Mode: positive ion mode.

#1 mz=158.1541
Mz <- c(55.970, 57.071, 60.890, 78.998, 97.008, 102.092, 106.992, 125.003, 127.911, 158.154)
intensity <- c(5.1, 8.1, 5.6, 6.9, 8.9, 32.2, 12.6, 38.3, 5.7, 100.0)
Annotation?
C9H20NO+; most likely C9H19NO as [M+H]+. No structure assigned. RT 604 s.

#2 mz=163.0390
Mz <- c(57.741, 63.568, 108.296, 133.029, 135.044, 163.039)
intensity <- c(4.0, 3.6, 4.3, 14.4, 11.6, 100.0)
ann <- c(NA, NA, NA, "C8H5O2+ (loss of CH2O)", "C8H7O2+ (loss of CO)", "C9H7O3+ (precursor)")
Annotation?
The ion is C9H7O3+. RT 605 s.

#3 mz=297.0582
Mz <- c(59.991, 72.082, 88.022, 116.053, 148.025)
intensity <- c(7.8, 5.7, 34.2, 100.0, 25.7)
ann <- c("CH2NS+", "C4H10N+", "C3H6NS+", "C5H10NS+", NA)
Best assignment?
Best ion formula, uncertain: C9H17N2O5S2+. This scan alone may not settle the call. RT 634 s.

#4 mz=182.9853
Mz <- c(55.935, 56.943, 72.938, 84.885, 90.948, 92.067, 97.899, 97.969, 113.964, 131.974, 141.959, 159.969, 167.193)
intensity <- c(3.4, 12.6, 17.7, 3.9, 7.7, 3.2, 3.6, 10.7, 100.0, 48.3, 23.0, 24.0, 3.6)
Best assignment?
Likely inorganic or metal-containing ion. RT 662 s.

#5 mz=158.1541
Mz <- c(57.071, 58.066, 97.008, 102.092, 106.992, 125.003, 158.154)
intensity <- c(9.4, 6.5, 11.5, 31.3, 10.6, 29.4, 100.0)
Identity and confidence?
C9H20NO+; most likely C9H19NO as [M+H]+. No structure assigned. RT 666 s.

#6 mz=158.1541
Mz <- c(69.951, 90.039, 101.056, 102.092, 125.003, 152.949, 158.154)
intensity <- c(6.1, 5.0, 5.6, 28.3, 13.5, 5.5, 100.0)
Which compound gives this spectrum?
C9H20NO+; most likely C9H19NO as [M+H]+. No structure assigned. RT 690 s.

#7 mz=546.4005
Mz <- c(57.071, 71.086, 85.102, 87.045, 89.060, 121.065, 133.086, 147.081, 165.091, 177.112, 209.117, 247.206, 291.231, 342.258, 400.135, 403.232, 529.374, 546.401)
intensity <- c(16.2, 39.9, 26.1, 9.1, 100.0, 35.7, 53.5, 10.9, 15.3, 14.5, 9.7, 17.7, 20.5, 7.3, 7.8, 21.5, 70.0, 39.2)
ann <- c("C4H9+", "C5H11+", "C6H13+", "C4H7O2+", NA, "C8H9O+", NA, "C10H11O+", "C10H13O2+", NA, "C12H17O3+", "C17H27O+", "C19H31O2+", NA, NA, "C20H35O8+", "C29H53O8+ (loss of NH3)", "C29H56NO8+ (precursor)")
Annotation?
Tentatively CCCCCCCCCc1ccc(OCCOCCOCCOCCOCCOCCOCCO)cc1 (C29H52O8, [M+NH4]+). Likely class: Phenol ethers. RT 702 s.
Possible structures for C29H52O8 [M+NH4]+ (probability): 0.55 CCCCCCCCCc1ccc(OCCOCCOCCOCCOCCOCCOCCO)cc1 | 0.09 CCCCCCC(C)(C)c1ccc(OCCOCCOCCOCCOCCOCCOCCO)cc1 | 0.04 CCC(C)CCC(CC)c1ccc(OCCOCCOCCOCCOCCOCCOCCO)cc1 | 0.32 none of these

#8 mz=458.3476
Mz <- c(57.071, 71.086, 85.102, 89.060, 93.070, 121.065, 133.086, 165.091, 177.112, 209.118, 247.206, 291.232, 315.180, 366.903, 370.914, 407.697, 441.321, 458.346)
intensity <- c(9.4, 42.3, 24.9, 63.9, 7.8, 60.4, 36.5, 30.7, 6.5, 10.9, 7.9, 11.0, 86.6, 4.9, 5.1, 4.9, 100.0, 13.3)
ann <- c("C4H9+", "C5H11+", "C6H13+", NA, "C7H9+", "C8H9O+", NA, "C10H13O2+", NA, "C12H17O3+", "C17H27O+", NA, "C16H27O6+", NA, NA, NA, "C25H45O6+ (loss of NH3)", "C25H48NO6+ (precursor)")
Annotation?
[M+NH4]+ of C25H44O6; a weak lead is CCCCCCC(C)(C)c1ccc(OCCOCCOCCOCCOCCO)cc1 or something close to it. Likely class: Benzene and substituted derivatives. RT 702 s.
Possible structures for C25H44O6 [M+NH4]+ (probability): 0.40 CCCCCCC(C)(C)c1ccc(OCCOCCOCCOCCOCCO)cc1 | 0.12 CCCCCCCCCc1ccc(OCCOCCOCCOCCOCCO)cc1 | 0.03 CCC(C)CCC(CC)c1ccc(OCCOCCOCCOCCOCCO)cc1 | 0.45 none of these

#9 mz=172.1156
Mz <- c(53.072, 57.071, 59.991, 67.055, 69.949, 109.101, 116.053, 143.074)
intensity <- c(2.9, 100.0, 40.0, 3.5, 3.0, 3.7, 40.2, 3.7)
ann <- c(NA, "C4H9+", "CH2NS+", NA, NA, NA, "C5H10NS+ (loss of C4H8)", NA)
What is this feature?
Best ion formula, uncertain: C9H18NS+. This spectrum alone may not be enough to confirm it. RT 708 s.

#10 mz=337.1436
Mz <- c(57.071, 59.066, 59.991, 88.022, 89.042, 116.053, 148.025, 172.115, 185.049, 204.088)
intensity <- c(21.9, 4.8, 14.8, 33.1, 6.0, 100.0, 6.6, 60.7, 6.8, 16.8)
ann <- c("C4H9+", NA, "CH2NS+", "C3H6NS+", "C4H9S+", "C5H10NS+", "C5H10NS2+", "C9H18NS+", NA, "C9H18NS2+")
Annotation?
Best ion formula, uncertain: C14H29N2OS3+. RT 710 s.

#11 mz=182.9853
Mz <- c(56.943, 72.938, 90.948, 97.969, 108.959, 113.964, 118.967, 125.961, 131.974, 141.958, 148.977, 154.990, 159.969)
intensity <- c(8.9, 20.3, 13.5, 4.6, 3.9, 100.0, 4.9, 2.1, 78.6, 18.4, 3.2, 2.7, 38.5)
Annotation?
Likely inorganic or metal-containing ion. RT 717 s.

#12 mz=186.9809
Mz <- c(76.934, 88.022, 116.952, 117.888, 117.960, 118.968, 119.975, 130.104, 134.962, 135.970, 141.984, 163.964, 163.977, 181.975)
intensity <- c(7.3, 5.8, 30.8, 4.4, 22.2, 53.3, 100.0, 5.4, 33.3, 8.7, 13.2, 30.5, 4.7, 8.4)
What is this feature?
Likely inorganic or metal-containing ion. RT 723 s.

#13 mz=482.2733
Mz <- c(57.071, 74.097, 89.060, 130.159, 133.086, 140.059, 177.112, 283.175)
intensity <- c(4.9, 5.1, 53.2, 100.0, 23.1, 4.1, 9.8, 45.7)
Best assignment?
Unknown. RT 731 s.

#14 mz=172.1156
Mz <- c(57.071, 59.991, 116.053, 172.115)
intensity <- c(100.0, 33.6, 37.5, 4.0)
ann <- c("C4H9+", "CH2NS+", "C5H10NS+ (loss of C4H8)", "C9H18NS+ (precursor)")
Identity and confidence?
Best ion formula, uncertain: C9H18NS+. This spectrum alone may not be enough to confirm it. RT 747 s.

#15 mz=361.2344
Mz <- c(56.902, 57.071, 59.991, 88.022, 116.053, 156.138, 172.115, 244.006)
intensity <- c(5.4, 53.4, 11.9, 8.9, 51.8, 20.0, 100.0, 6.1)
ann <- c(NA, "C4H9+", "CH2NS+", "C3H6NS+", "C5H10NS+", "C9H18NO+", "C9H18NS+", NA)
Best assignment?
Best ion formula, uncertain: C18H37N2OS2+. RT 748 s.

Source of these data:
Organism: Pueraria montana var. lobata
Instrument: orbitrap Q-Exactive focus
This injection: material: root aqueous extract
Study: 2107 absorption Pueraria montana lobata
Tags: Isoflavones, Pueraria montana var. lobata, intestinal permeability, intestinal biotransformation, Ussing chamber, untargeted mass spectrometry
Repository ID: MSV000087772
